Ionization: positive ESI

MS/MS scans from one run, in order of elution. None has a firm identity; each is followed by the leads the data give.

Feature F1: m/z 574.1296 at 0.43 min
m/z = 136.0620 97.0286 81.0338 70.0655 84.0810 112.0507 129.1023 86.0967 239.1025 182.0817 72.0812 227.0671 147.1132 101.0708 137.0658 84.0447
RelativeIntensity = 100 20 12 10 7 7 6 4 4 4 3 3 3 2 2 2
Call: Ion C19H25N7O12P+, likely [M+H]+ of C19H24N7O12P; structure open.
Ranked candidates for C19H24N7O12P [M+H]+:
Nc1ncnc2c1ncn2C1OC(CO)C(OP(=O)(O)OCC2OC(n3ccc(=O)[nH]c3=O)C(O)C2O)C1O 0.25
Uridylyladenosine, Nc1ncnc2c1ncn2C1OC(COP(=O)(O)OC2C(CO)OC(n3ccc(=O)[nH]c3=O)C2O)C(O)C1O 0.17
not listed 0.58

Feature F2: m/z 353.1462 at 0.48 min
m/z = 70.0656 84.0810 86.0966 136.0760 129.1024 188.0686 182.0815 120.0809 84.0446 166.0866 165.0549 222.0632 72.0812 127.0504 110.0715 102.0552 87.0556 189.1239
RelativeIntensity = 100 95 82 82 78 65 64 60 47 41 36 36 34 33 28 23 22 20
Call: Ion formula probably C18H22N2NaO4+. This ion alone may not settle the call.

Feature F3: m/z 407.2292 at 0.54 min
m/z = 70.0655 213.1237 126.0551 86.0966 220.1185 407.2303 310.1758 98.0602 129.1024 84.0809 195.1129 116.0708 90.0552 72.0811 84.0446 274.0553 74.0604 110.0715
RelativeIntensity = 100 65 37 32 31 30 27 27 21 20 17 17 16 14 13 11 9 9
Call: Assigned ions: 213.1237 C10H17N2O3+, 126.0551 C6H8NO2+, 86.0966 C5H12N+, 70.0655 C4H8N+. Ion C20H31N4O5+, likely [M+H]+ of C20H30N4O5; structure open.
Ranked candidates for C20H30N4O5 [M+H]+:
O=C(O)C1CCCN1C(=O)C1CCCN1C(=O)C1CCCN1C(=O)C1CCCN1 (in silico) 0.22
not listed 0.78
